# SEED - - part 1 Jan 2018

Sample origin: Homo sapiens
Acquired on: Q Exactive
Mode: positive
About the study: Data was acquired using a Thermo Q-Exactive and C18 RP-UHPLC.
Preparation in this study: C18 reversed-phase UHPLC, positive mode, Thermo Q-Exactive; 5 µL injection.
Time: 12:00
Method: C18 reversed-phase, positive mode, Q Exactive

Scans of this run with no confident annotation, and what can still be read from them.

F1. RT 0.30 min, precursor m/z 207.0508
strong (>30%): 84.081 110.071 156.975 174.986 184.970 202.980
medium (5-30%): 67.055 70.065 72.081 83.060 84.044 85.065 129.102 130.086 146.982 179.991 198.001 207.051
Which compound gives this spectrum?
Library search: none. Formula: undetermined. By mass alone: 110.071 C5H8N3+, 84.044 C4H6NO+, 83.060 C4H7N2+. Possible markers: 110.071 (histidine immonium).

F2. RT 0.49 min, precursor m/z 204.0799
strong (>30%): 128.071 [C6H10NO2+ (loss of CH4N2S)] 141.048 [C6H9N2S+ (loss of CH5NO2)] 158.075 [C6H12N3S+ (loss of CH2O2)]
medium (5-30%): 60.045 [C2H6NO+] 82.065 [C5H8N+] 83.073 84.081 [C5H10N+] 98.060 [C5H8NO+] 99.092 [C5H11N2+] 113.017 [C4H5N2S+ (loss of C3H9NO2)] 114.037 [C5H8NS+ (loss of C2H6N2O2)] 116.053 [C5H10NS+ (loss of C2H4N2O2)] 125.095 144.066 160.043 [C6H10NO2S+ (loss of CH4N2)] 177.069 [C6H13N2O2S+ (loss of HCN)] 204.081 [C7H14N3O2S+ precursor]
weak (<5%): 113.964
What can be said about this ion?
Ion formula probably C7H14N3O2S+. Confidence 0.66.

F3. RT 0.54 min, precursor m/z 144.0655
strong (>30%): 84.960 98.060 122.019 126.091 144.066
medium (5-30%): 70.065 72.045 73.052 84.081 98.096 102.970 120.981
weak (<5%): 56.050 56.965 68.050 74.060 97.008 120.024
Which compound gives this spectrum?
Composition C6H10NO3+; not identified further. Some main peaks are unassigned, so the spectrum may be mixed.

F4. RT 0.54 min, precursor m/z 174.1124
strong (>30%): 87.044 [C4H7O2+ (loss of C4H9NO)] 88.076 [C4H10NO+ (loss of C4H6O2)]
medium (5-30%): 69.034 [C4H5O+] 70.065 [C4H8N+] 114.091 [C6H12NO+ (loss of C2H4O2)] 122.019 149.941 150.014 151.938 174.113 [C8H16NO3+ precursor]
weak (<5%): 72.081 [C4H10N+] 90.903 90.948 92.900 126.956 144.966 146.961 156.103
What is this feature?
Likely formula C8H15NO3 ([M+H]+, ion C8H16NO3+). Confidence 0.74.

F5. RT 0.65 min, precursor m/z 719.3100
strong (>30%): 128.070 [C6H10NO2+] 138.055 [C7H8NO2+] 173.092 [C7H13N2O3+] 262.140 [C10H20N3O5+] 302.134 [C12H20N3O6+]
medium (5-30%): 65.057 144.066 [C6H10NO3+] 168.065 [C8H10NO3+] 186.076 [C8H12NO4+] 199.108 [C9H15N2O3+] 239.104 [C12H11N6+] 244.128 301.139 [C13H21N2O6+] 329.131 391.184 449.980 588.182
weak (<5%): 67.929
Annotation?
Likely formula C29H46N6O15 ([M+H]+, ion C29H47N6O15+). Confidence 0.81.
Candidates, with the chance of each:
  CC(=O)NC1C(O)OC(CO)C(O)C1OC(C)C(=O)NC(C)C(=O)NC(CCC(=O)NC(CCCC(N)C(=O)O)C(=O)NC(C)C(=O)O)C(=O)O as [M+H-H2O]+: 0.06
  CC(=O)NC1C2OCC(O2)C(O)C1OC(C)C(=O)NC(C)C(=O)NC(CCC(=O)NC(CCCC(N)C(=O)O)C(=O)NC(C)C(=O)O)C(=O)O as [M+H]+ (in silico): 0.06
  CC(=O)NC1C2OCC(O2)C(O)C1OC(C)C(=O)NC(C)C(=O)NC(CCC(=O)O)C(=O)NC(CCCC(N)C(=O)O)C(=O)NC(C)C(=O)O as [M+H]+: 0.03
  other: 0.85

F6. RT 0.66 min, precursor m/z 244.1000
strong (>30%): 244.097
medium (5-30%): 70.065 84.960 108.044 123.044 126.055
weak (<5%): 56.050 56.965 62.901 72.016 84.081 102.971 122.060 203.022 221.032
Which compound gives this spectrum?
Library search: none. Formula: undetermined. By mass alone: 126.055 C6H8NO2+, 123.044 C7H7O2+, 122.060 C7H8NO+, 108.044 C6H6NO+, 84.081 C5H10N+, 70.065 C4H8N+. Possible markers: 84.081 (lysine or pipecolate immonium), 70.065 (proline immonium).

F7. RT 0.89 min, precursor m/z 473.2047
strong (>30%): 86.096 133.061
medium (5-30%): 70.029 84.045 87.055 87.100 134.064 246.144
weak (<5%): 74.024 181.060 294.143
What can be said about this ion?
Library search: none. Formula: undetermined. By mass alone: 87.055 C3H7N2O+, 86.096 C5H12N+, 84.045 C4H6NO+, 70.029 C3H4NO+. Possible markers: 86.096 (leucine or isoleucine immonium).

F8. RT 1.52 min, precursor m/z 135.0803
strong (>30%): 55.935 79.054 [C6H7+ (loss of C3H4O)] 91.054 [C7H7+ (loss of C2H4O)] 107.086 [C8H11+ (loss of CO)] 135.080 [C9H11O+ precursor]
medium (5-30%): 56.965 72.937 84.960 90.948 97.008 102.970 105.070 [C8H9+ (loss of CH2O)] 107.049 [C7H7O+ (loss of C2H4)] 109.064 [C7H9O+ (loss of C2H2)] 112.046 117.959 125.962 126.956
What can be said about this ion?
Likely formula C9H10O ([M+H]+, ion C9H11O+). Confidence 0.88.
Candidates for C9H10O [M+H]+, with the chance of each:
  2-Phenylpropanal, CC(C=O)c1ccccc1: 0.28
  Cinnamic alcohol, OCC=Cc1ccccc1: 0.09
  2,4-Dimethylbenzaldehyde, Cc1ccc(C=O)c(C)c1: 0.08
  other: 0.55

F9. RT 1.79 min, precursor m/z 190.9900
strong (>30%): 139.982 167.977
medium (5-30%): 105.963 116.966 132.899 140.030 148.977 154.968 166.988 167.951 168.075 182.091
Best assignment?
Likely inorganic or metal-containing ion. Confidence 0.80.

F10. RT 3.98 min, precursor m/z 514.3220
strong (>30%): 215.128 [C11H19O4+]
medium (5-30%): 89.059 [C4H9O2+] 133.086 [C6H13O3+] 216.132 259.154 [C13H23O5+] 303.181
weak (<5%): 87.044 103.039 [C4H7O3+] 112.858 177.112 [C8H17O4+] 263.092 274.707 327.296 370.112 476.296
Annotation?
Likely formula C23H44O11 ([M+NH4]+, ion C23H48NO11+). Confidence 0.86.
Candidates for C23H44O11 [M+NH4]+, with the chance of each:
  O=C(O)CCCCCCCC(=O)OCCOCCOCCOCCOCCOCCOCCO (in silico): 0.15
  O=C(CCCCCCCC(=O)OCCOCCOCCOCCO)OCCOCCOCCO (in silico): 0.07
  other: 0.78

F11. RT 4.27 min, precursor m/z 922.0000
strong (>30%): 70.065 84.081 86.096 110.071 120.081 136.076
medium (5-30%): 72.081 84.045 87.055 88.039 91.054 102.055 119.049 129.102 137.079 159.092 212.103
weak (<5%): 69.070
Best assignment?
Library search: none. Formula: undetermined. By mass alone: 159.092 C10H11N2+, 136.076 C8H10NO+, 120.081 C8H10N+, 110.071 C5H8N3+, 102.055 C4H8NO2+, 91.054 C7H7+, 88.039 C3H6NO2+, 87.055 C3H7N2O+, 86.096 C5H12N+, 84.081 C5H10N+, 84.045 C4H6NO+, 72.081 C4H10N+, 70.065 C4H8N+. Possible markers: 136.076 (tyrosine immonium), 120.081 (phenylalanine immonium), 110.071 (histidine immonium).

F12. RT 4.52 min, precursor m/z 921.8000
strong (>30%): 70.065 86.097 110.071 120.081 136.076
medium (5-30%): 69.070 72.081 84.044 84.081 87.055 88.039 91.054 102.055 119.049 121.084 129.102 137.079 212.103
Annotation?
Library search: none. Formula: undetermined. By mass alone: 136.076 C8H10NO+, 129.102 C6H13N2O+, 120.081 C8H10N+, 110.071 C5H8N3+, 102.055 C4H8NO2+, 91.054 C7H7+, 88.039 C3H6NO2+, 87.055 C3H7N2O+, 86.097 C5H12N+, 84.081 C5H10N+, 84.044 C4H6NO+, 72.081 C4H10N+, 70.065 C4H8N+, 69.070 C5H9+. Possible markers: 136.076 (tyrosine immonium), 120.081 (phenylalanine immonium), 110.071 (histidine immonium).

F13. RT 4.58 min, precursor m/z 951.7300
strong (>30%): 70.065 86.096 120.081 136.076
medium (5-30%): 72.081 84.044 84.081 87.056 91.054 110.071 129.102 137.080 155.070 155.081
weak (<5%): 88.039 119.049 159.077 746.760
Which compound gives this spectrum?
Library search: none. Formula: undetermined. By mass alone: 155.081 C7H11N2O2+, 136.076 C8H10NO+, 129.102 C6H13N2O+, 120.081 C8H10N+, 110.071 C5H8N3+, 91.054 C7H7+, 87.056 C3H7N2O+, 86.096 C5H12N+, 84.081 C5H10N+, 84.044 C4H6NO+, 72.081 C4H10N+, 70.065 C4H8N+. Possible markers: 136.076 (tyrosine immonium), 120.081 (phenylalanine immonium), 110.071 (histidine immonium).

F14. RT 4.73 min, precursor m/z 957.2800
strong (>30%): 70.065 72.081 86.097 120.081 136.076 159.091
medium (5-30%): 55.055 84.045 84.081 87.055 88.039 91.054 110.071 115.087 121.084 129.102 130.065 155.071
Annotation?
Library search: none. Formula: undetermined. By mass alone: 159.091 C10H11N2+, 155.071 C8H11O3+, 136.076 C8H10NO+, 130.065 C9H8N+, 129.102 C6H13N2O+, 120.081 C8H10N+, 115.087 C5H11N2O+, 110.071 C5H8N3+, 91.054 C7H7+, 88.039 C3H6NO2+, 87.055 C3H7N2O+, 86.097 C5H12N+, 84.081 C5H10N+, 84.045 C4H6NO+, 72.081 C4H10N+, 70.065 C4H8N+, 55.055 C4H7+. Possible markers: 159.091 (tryptophan immonium), 136.076 (tyrosine immonium), 130.065 (indole methylene).

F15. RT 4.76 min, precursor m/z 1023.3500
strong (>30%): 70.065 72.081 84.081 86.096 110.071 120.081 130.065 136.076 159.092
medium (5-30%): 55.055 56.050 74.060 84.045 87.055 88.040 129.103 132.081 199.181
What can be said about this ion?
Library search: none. Formula: undetermined. By mass alone: 159.092 C10H11N2+, 136.076 C8H10NO+, 132.081 C9H10N+, 130.065 C9H8N+, 129.103 C6H13N2O+, 120.081 C8H10N+, 110.071 C5H8N3+, 88.040 C3H6NO2+, 87.055 C3H7N2O+, 86.096 C5H12N+, 84.081 C5H10N+, 84.045 C4H6NO+, 74.060 C3H8NO+, 72.081 C4H10N+, 70.065 C4H8N+, 56.050 C3H6N+, 55.055 C4H7+. Possible markers: 159.092 (tryptophan immonium), 136.076 (tyrosine immonium), 130.065 (indole methylene).

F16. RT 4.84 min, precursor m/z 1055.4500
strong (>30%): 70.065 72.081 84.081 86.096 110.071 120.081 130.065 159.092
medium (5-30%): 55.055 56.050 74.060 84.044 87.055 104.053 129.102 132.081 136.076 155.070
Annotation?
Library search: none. Formula: undetermined. By mass alone: 159.092 C10H11N2+, 136.076 C8H10NO+, 132.081 C9H10N+, 130.065 C9H8N+, 129.102 C6H13N2O+, 120.081 C8H10N+, 110.071 C5H8N3+, 87.055 C3H7N2O+, 86.096 C5H12N+, 84.081 C5H10N+, 84.044 C4H6NO+, 74.060 C3H8NO+, 72.081 C4H10N+, 70.065 C4H8N+, 56.050 C3H6N+, 55.055 C4H7+. Possible markers: 159.092 (tryptophan immonium), 136.076 (tyrosine immonium), 130.065 (indole methylene).

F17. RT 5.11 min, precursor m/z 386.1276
strong (>30%): 229.108 [C12H13N4O+] 230.116 [C12H14N4O+•] 386.128 [C18H20N5O3S+ precursor]
medium (5-30%): 156.012 [C6H6NO2S+] 206.930 231.123 [C12H15N4O+]
weak (<5%): 51.027 55.911 57.972 121.984 219.877
Best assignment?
Likely formula C18H19N5O3S ([M+H]+, ion C18H20N5O3S+). Confidence 0.88.
Candidates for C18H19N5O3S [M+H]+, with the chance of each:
  Nc1ccc(S(=O)(=O)Nc2nc3ccccc3nc2N2CCOCC2)cc1: 0.26
  other: 0.74

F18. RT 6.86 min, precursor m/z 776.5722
strong (>30%): 89.060 [C4H9O2+] 133.086 [C6H13O3+]
medium (5-30%): 57.070 [C4H9+] 71.086 [C5H11+] 73.065 [C4H9O+] 85.102 [C6H13+] 87.044 [C4H7O2+] 97.101 [C7H13+] 177.113 [C8H17O4+] 269.166 335.217 657.786 725.102
weak (<5%): 89.081 97.994 318.876 358.079 399.360
What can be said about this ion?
Likely formula C38H78O14 ([M+NH4]+, ion C38H82NO14+). Likely class: Organooxygen compounds. Confidence 0.89.
Candidates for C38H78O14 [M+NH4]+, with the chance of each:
  CCCCCCCCCCCCOCCOCCOCCOCCOCCOCCOCCOCCOCCOCCOCCOCCOCCO: 0.47
  other: 0.53

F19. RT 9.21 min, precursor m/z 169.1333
strong (>30%): 72.045 [C3H6NO+ (loss of C6H11N)] 89.071 [C3H9N2O+ (loss of C6H8)]
medium (5-30%): 59.061 [C2H7N2+] 83.086 [C6H11+ (loss of C3H6N2O)] 130.061
weak (<5%): 63.013 70.066 [C4H8N+ (loss of C5H9NO)] 111.091 112.075 131.129
What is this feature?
Likely formula C9H16N2O ([M+H]+, ion C9H17N2O+). Confidence 0.71.

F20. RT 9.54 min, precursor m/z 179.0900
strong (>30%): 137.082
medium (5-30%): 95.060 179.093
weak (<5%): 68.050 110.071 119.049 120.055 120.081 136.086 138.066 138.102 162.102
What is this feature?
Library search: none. Formula: undetermined. By mass alone: 137.082 C6H9N4+, 95.060 C5H7N2+.
